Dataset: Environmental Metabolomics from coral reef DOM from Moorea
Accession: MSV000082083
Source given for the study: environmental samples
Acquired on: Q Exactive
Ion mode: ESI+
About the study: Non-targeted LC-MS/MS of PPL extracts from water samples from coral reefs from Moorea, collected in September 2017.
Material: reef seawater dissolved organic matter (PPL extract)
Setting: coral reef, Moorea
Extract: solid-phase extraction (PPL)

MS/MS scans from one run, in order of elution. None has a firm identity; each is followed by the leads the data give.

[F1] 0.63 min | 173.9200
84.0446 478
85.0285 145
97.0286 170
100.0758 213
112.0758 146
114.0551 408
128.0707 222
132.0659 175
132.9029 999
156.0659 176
No confident formula. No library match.

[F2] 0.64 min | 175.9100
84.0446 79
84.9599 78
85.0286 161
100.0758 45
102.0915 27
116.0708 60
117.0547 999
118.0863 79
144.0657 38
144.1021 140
No confident formula. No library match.

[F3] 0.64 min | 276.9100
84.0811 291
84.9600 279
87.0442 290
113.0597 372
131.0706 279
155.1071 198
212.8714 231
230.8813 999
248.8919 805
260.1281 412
No confident formula. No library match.

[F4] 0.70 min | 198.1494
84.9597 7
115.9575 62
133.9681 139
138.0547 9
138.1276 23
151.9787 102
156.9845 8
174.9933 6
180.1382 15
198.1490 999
Mass differences fit H2O to 180.1382, C2H4O2 to 138.1276. Fragments with one fitting formula: 138.1276 C9H16N+. No confident formula. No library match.

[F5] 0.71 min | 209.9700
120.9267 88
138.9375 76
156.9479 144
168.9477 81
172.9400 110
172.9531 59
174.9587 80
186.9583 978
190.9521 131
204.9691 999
Reads as inorganic or metal-containing ion. (p = 0.65)

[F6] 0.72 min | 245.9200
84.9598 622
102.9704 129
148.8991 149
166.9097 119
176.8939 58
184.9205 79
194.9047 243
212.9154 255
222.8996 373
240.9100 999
Reads as inorganic or metal-containing ion. (p = 0.80)

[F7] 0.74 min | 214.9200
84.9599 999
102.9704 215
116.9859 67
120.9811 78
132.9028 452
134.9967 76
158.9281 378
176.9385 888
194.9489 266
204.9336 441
Reads as inorganic or metal-containing ion. (p = 0.80)

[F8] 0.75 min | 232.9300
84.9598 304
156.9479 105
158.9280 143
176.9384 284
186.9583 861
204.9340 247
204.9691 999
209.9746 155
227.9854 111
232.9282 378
Reads as inorganic or metal-containing ion. (p = 0.80)

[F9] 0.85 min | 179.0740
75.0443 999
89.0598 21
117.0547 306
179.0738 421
C7H15O3S+; most likely C7H15O3S as [M]+. No structure assigned. (p = 0.87).
Ranked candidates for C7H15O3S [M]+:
  (4-carboxy-3-hydroxybutyl)-dimethylsulfanium, C[S+](C)CCC(O)CC(=O)O, p=8%
  COC(=O)CC(O)C[S+](C)C (in silico), p=7%
  COC(=O)C(O)CC[S+](C)C (in silico), p=6%
  none of these, p=79%
Peak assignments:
  75.0443 C3H7O2+
  117.0547 C5H9O3+ (loss of C2H6S)
  179.0738 C7H15O3S+ precursor

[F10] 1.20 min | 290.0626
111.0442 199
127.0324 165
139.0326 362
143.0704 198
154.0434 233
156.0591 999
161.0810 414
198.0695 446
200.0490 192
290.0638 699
Fragments with one fitting formula: 143.0704 C7H11O3+, 111.0442 C6H7O2+. No confident formula. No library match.

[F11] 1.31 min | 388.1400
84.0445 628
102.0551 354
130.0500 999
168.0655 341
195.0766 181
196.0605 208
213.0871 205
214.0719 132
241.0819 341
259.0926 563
Fragments with one fitting formula: 168.0655 C8H10NO3+, 130.0500 C5H8NO3+, 102.0551 C4H8NO2+, 84.0445 C4H6NO+. No confident formula. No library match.

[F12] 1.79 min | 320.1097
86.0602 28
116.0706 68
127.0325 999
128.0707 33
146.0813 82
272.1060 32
Ranked ion formulas (unconfirmed): C12H22N3O3S2+ (96% of fragment height). If right, neutral C12H21N3O3S2, [M+H]+. Under C12H22N3O3S2+: fragment formulas: 146.0813 C6H12NO3+, 127.0325 C5H7N2S+, 116.0706 C5H10NO2+. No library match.

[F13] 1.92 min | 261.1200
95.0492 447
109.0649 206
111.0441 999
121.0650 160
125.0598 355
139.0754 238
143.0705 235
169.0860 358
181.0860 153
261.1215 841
Fragments with one fitting formula: 143.0705 C7H11O3+, 125.0598 C7H9O2+, 121.0650 C8H9O+, 111.0441 C6H7O2+, 109.0649 C7H9O+, 95.0492 C6H7O+. No confident formula. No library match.

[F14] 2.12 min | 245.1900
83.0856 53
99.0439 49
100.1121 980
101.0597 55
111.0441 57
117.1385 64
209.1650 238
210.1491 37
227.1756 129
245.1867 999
Fragments with one fitting formula: 83.0856 C6H11+. No confident formula. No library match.

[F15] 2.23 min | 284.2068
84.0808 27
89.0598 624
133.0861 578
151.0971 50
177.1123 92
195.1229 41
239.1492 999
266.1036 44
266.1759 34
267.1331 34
Tentatively 3,6,9,12,15-Pentaoxaheptadecan-1-ol, CCOCCOCCOCCOCCOCCO (C12H26O6, [M+NH4]+). Likely class: Organooxygen compounds. (p = 0.54).
Ranked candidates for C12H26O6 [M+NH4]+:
  3,6,9,12,15-Pentaoxaheptadecan-1-ol, CCOCCOCCOCCOCCOCCO, p=54%
  none of these, p=46%
Peak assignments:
  89.0598 C4H9O2+
  133.0861 C6H13O3+
  151.0971 C6H15O4+
  195.1229 C8H19O5+ (loss of C4H11NO)
  239.1492 C10H23O6+ (loss of C2H7N)

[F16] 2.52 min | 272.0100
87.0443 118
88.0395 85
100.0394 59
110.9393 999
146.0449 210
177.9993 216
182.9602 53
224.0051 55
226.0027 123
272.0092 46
No confident formula. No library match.

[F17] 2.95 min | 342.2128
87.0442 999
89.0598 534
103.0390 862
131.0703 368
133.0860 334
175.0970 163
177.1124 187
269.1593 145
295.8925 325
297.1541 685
C14H32NO8+; most likely C14H28O8 as [M+NH4]+. No structure assigned. (p = 0.90).
Ranked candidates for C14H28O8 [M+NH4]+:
  CCOC(=O)COCCOCCOCCOCCOCCO, p=12%
  formylmethyl hexaethylene glycol, O=CCOCCOCCOCCOCCOCCOCCO, p=9%
  none of these, p=79%
Peak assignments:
  87.0442 C4H7O2+
  89.0598 C4H9O2+
  103.0390 C4H7O3+
  131.0703 C6H11O3+
  133.0860 C6H13O3+
  175.0970 C8H15O4+
  177.1124 C8H17O4+
  269.1593 C11H25O7+ (loss of C3H7NO)
  297.1541 C12H25O8+ (loss of C2H7N)

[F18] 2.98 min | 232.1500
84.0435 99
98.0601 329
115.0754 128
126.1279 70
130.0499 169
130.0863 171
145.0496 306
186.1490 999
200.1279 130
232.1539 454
No confident formula. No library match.

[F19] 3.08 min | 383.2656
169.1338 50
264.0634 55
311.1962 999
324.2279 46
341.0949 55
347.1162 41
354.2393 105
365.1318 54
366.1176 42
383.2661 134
Ranked ion formulas (unconfirmed): C19H35N4O4+ (59% of fragment height). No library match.

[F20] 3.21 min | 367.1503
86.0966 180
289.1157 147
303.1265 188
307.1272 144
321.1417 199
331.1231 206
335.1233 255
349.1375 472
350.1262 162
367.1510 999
C17H23N2O7+; most likely C17H22N2O7 as [M+H]+. No structure assigned. A better scan would help confirm this. (p = 0.85).
Peak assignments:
  86.0966 C5H12N+
  289.1157 C12H19NO7+•
  335.1233 C16H19N2O6+ (loss of CH4O)
  367.1510 C17H23N2O7+ precursor

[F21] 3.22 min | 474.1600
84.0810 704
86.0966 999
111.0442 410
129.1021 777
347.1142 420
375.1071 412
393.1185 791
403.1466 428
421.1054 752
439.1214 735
Best ion formula, uncertain: C20H28NO12+. (p = 0.55).
Peak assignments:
  84.0810 C5H10N+
  86.0966 C5H12N+
  111.0442 C6H7O2+
  375.1071 C19H19O8+ (loss of CH9NO4)
  393.1185 C19H21O9+ (loss of CH7NO3)
  403.1466 C17H25NO10+•

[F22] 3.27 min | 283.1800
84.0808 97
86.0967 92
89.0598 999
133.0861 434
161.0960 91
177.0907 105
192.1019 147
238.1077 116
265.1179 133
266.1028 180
Fragments with one fitting formula: 133.0861 C6H13O3+, 89.0598 C4H9O2+, 86.0967 C5H12N+, 84.0808 C5H10N+. Ranked ion formulas (unconfirmed): C10H27N4O3S+ (47% of fragment height). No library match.

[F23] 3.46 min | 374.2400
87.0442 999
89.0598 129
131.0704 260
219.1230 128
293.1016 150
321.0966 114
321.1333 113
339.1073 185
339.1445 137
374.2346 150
Fragments with one fitting formula: 131.0704 C6H11O3+, 89.0598 C4H9O2+, 87.0442 C4H7O2+. No confident formula. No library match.

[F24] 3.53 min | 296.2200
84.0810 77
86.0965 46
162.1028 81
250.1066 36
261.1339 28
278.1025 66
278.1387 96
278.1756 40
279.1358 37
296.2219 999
Best ion formula, uncertain: C17H30NO3+.

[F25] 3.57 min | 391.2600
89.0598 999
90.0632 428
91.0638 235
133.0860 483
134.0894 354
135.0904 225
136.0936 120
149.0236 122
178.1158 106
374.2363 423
Fragments with one fitting formula: 133.0860 C6H13O3+, 89.0598 C4H9O2+. No confident formula. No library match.

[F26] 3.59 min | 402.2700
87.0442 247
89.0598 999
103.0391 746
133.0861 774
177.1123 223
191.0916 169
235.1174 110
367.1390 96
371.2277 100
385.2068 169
Tentatively COCCOCCOCCOCCOCCOCCOCCOCCO (C17H36O9, [M+NH4]+). (p = 0.55).
Ranked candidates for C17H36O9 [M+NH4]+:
  COCCOCCOCCOCCOCCOCCOCCOCCO, p=55%
  none of these, p=45%
Peak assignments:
  87.0442 C4H7O2+
  89.0598 C4H9O2+
  103.0391 C4H7O3+
  133.0861 C6H13O3+
  177.1123 C8H17O4+
  191.0916 C8H15O5+
  371.2277 C16H35O9+ (loss of CH5N)

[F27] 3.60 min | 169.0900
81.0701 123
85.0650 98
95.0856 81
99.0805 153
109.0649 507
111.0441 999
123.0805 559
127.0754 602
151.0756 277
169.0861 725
No confident formula. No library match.

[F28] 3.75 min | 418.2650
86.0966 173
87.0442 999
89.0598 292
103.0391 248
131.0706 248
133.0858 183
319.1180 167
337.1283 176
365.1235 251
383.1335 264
Best ion formula, uncertain: C17H40NO10+. (p = 0.52).
Peak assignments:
  87.0442 C4H7O2+
  89.0598 C4H9O2+
  103.0391 C4H7O3+
  131.0706 C6H11O3+
  133.0858 C6H13O3+

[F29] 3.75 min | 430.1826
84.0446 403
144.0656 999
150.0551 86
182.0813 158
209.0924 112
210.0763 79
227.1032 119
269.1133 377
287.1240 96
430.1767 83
Best ion formula, uncertain: C18H28N3O9+. (p = 0.54).
Peak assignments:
  84.0446 C4H6NO+
  144.0656 C6H10NO3+
  150.0551 C8H8NO2+
  182.0813 C9H12NO3+
  209.0924 C10H13N2O3+
  210.0763 C10H12NO4+
  227.1032 C10H15N2O4+
  269.1133 C12H17N2O5+
  287.1240 C12H19N2O6+

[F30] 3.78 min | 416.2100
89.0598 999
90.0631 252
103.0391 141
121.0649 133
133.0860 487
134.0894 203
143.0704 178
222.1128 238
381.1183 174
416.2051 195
Fragments with one fitting formula: 143.0704 C7H11O3+, 133.0860 C6H13O3+, 121.0649 C8H9O+, 103.0391 C4H7O3+, 89.0598 C4H9O2+. Ranked ion formulas (unconfirmed): C20H34NO6S+ (60% of fragment height). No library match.

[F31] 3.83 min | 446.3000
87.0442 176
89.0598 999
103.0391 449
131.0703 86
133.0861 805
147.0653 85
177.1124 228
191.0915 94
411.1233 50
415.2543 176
Fragments with one fitting formula: 147.0653 C6H11O4+, 133.0861 C6H13O3+, 131.0703 C6H11O3+, 103.0391 C4H7O3+, 89.0598 C4H9O2+, 87.0442 C4H7O2+. No confident formula. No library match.

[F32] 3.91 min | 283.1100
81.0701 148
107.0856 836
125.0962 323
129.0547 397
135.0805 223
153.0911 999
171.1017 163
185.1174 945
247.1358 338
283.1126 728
Fragments with one fitting formula: 171.1017 C9H15O3+, 135.0805 C9H11O+, 129.0547 C6H9O3+, 125.0962 C8H13O+, 107.0856 C8H11+, 81.0701 C6H9+. Ranked ion formulas (unconfirmed): C14H20O4P+ (88% of fragment height); C15H20ClO3+ (88% of fragment height). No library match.

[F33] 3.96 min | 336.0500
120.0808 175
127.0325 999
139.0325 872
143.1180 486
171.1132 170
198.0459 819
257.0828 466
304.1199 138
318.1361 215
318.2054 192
Fragments with one fitting formula: 120.0808 C8H10N+. Ranked ion formulas (unconfirmed): C10H14N3O8S+ (52% of fragment height). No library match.

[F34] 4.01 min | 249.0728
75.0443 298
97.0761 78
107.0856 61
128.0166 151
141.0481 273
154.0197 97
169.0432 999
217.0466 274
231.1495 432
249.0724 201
Mass differences fit CH4O to 217.0466. Fragments with one fitting formula: 107.0856 C8H11+, 97.0761 C5H9N2+, 75.0443 C3H7O2+. No confident formula. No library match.
